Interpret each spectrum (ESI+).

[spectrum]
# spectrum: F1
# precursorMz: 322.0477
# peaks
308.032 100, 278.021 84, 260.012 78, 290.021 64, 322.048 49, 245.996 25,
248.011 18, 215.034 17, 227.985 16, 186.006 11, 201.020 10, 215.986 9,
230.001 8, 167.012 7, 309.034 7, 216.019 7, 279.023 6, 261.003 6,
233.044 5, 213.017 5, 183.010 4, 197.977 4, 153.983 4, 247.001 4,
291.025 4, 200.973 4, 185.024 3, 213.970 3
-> Precursor loses CH4O to 290.021. Tentative formulas, best first: C13H12N3O5S+ (91% of fragment height). Retention time: 1.8 min.

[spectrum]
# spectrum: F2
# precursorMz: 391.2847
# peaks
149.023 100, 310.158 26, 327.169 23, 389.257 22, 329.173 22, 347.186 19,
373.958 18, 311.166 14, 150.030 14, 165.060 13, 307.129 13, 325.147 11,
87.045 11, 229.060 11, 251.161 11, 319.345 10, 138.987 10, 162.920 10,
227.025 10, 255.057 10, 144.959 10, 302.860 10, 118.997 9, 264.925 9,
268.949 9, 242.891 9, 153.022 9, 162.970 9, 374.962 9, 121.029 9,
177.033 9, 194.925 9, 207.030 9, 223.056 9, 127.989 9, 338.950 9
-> Ion formula probably C24H39O4+. Much of the strong signal is not assigned to this ion. Retention time: 2.1 min.

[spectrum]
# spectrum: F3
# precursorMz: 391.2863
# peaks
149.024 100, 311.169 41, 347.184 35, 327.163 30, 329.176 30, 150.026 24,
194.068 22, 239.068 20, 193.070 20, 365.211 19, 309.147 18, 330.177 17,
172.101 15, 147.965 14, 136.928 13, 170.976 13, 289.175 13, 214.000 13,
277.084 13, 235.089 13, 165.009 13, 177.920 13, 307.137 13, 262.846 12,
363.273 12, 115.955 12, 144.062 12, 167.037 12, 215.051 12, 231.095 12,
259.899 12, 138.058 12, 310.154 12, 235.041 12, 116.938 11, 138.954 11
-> Ion formula probably C24H39O4+. This scan alone may not settle the call. Much of the strong signal is not assigned to this ion. Retention time: 2.2 min.

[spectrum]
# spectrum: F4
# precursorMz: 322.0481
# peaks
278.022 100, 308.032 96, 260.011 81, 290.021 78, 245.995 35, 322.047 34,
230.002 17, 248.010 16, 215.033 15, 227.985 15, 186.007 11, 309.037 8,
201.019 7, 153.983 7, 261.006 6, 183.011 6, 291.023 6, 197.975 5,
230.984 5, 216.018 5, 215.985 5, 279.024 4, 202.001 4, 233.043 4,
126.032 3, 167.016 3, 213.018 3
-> Precursor loses CH4O to 290.021. Tentative formulas, best first: C13H12N3O5S+ (97% of fragment height). Retention time: 2.4 min.

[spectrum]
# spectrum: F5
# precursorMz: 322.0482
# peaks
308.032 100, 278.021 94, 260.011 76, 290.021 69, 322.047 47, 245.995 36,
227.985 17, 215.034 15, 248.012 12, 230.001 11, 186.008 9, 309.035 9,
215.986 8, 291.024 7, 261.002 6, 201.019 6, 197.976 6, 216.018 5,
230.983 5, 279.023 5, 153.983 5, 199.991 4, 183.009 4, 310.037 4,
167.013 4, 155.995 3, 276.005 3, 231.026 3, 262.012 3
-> Precursor loses CH4O to 290.021. Tentative formulas, best first: C13H12N3O5S+ (90% of fragment height). Retention time: 2.9 min.

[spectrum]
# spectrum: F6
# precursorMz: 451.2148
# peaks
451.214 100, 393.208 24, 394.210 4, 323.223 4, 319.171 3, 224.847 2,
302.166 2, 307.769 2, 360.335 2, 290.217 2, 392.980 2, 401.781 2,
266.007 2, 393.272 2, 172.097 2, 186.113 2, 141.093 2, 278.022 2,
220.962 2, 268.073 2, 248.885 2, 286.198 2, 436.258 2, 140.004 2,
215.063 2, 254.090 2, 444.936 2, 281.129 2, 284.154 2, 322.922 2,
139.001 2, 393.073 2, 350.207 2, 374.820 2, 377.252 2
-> Precursor loses C5H8O4 to 319.171. Fragments with one fitting formula: 141.093 C8H13O2+. Tentative formulas, best first: C23H32KN4O3+ (69% of fragment height). Retention time: 3.1 min.

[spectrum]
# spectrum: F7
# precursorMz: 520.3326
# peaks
133.085 100 = C6H13O3+ from *CCOCCOCCO, 89.059 42 = C4H9O2+ from *CCOCCO, 177.109 34, 503.303 17 = C22H47O12+ (loss of NH3), 178.116 11, 134.089 9,
265.166 7 = C12H25O6+ from *CCOCCOCCOCCOCCOCCO, 309.193 7, 504.311 6, 90.063 6, 239.147 5 = C10H23O6+ from *OCCOCCOCCOCCOCCO, 459.280 5 = C20H43O11+ from *OCCOCCOCCOCCOCCOCCOCCOCCOCCOCCO,
221.138 5 = C10H21O5+ from *CCOCCOCCOCCOCCO, 175.097 5 = C8H15O4+, 131.071 5 = C6H11O3+, 397.240 4, 222.138 4, 101.997 3,
412.005 3, 520.332 3 = C22H50NO12+ (precursor), 192.071 3, 331.902 3, 87.044 3, 327.198 3
-> Likely undecaethylene glycol, OCCOCCOCCOCCOCCOCCOCCOCCOCCOCCOCCO (C22H46O12, [M+NH4]+). Likely class: Organooxygen compounds. Retention time: 3.3 min.
Structure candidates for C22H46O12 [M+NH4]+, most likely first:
  undecaethylene glycol, OCCOCCOCCOCCOCCOCCOCCOCCOCCOCCOCCO: 0.89
  something else: 0.11

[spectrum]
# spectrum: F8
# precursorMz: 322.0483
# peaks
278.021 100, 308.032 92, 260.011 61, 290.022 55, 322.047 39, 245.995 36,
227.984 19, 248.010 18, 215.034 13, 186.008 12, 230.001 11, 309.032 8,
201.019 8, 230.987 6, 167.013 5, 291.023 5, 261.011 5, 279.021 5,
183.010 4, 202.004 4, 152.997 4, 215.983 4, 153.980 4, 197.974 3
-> Precursor loses CH4O to 290.022. Tentative formulas, best first: C13H12N3O5S+ (97% of fragment height). Retention time: 4.0 min.

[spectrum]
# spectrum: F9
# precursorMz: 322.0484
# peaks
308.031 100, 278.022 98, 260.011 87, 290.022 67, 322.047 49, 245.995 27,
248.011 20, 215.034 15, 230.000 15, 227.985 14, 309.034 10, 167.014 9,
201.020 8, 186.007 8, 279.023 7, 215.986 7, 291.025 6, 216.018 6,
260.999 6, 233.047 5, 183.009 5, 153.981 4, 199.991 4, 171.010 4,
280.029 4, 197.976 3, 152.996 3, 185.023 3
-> Precursor loses CH4O to 290.022. Tentative formulas, best first: C13H12N3O5S+ (94% of fragment height). If right, neutral C13H11N3O5S, [M+H]+. Assuming C13H12N3O5S+: fragment formulas: 308.031 C12H10N3O5S+, 290.022 C12H8N3O4S+, 278.022 C11H8N3O4S+, 260.011 C11H6N3O3S+, 248.011 C10H6N3O3S+, 215.034 C12H7O4+, 153.981 C2H4NO5S+. Retention time: 5.1 min.

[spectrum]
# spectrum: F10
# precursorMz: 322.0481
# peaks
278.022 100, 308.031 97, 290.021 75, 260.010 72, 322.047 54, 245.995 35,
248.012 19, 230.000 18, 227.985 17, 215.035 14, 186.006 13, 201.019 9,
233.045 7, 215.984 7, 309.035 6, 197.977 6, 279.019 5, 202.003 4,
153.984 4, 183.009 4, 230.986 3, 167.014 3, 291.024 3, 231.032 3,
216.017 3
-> Precursor loses CH4O to 290.021. Tentative formulas, best first: C13H12N3O5S+ (97% of fragment height). Retention time: 5.6 min.

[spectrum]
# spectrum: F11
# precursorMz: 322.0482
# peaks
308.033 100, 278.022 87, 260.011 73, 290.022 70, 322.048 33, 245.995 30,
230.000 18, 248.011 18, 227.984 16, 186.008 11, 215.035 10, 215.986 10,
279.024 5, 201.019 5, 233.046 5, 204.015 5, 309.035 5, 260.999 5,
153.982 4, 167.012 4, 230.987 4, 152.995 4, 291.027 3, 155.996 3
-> Precursor loses CH4O to 290.022. Tentative formulas, best first: C13H12N3O5S+ (95% of fragment height). If right, neutral C13H11N3O5S, [M+H]+. Assuming C13H12N3O5S+: fragment formulas: 308.033 C12H10N3O5S+, 290.022 C12H8N3O4S+, 278.022 C11H8N3O4S+, 260.011 C11H6N3O3S+, 248.011 C10H6N3O3S+, 233.046 C12H9O5+, 153.982 C2H4NO5S+. Retention time: 6.1 min.

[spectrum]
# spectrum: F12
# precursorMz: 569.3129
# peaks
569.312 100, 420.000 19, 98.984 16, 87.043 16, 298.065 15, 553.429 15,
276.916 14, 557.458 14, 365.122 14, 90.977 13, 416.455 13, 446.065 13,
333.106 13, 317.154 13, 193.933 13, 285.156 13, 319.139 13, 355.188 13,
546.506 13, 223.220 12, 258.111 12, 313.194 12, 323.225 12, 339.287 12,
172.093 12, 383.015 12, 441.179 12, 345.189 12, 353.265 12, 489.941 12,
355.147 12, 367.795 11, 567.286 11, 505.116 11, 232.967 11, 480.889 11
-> Ion formula probably C26H50O11P+. This scan alone may not settle the call. Much of the strong signal is not assigned to this ion. Retention time: 6.4 min.

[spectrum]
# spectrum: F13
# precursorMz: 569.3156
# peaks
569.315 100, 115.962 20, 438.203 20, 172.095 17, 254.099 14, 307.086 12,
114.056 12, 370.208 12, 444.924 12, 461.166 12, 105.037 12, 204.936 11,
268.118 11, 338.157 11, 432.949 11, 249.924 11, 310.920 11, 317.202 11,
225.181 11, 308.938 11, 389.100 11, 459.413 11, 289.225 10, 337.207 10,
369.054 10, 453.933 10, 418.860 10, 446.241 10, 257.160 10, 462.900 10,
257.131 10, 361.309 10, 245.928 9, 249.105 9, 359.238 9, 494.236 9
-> Ion formula probably C26H50O11P+. This scan alone may not settle the call. Much of the strong signal is not assigned to this ion. Retention time: 6.5 min.

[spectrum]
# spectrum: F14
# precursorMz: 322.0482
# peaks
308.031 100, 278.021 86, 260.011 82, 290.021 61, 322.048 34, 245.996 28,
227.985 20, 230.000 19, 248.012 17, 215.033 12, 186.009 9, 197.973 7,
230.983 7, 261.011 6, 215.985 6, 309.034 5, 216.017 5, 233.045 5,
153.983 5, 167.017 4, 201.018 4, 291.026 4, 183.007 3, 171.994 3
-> Precursor loses CH4O to 290.021. Tentative formulas, best first: C13H12N3O5S+ (94% of fragment height). Retention time: 6.7 min.

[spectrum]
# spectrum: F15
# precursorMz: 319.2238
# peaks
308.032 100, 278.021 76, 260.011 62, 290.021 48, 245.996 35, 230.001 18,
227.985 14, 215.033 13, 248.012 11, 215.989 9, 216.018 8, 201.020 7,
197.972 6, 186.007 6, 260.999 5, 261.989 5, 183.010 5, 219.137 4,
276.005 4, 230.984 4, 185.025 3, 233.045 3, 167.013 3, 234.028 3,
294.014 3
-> Ion formula probably C18H32NaO3+. This ion alone may not settle the call. Much of the strong signal is not assigned to this ion. Retention time: 7.0 min.

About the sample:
MS platform: maXis
Study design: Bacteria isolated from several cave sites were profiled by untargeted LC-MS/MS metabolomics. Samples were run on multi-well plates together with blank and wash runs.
Sample: run type: blank
Dataset: Cave Bacteria Metabolic Profiling
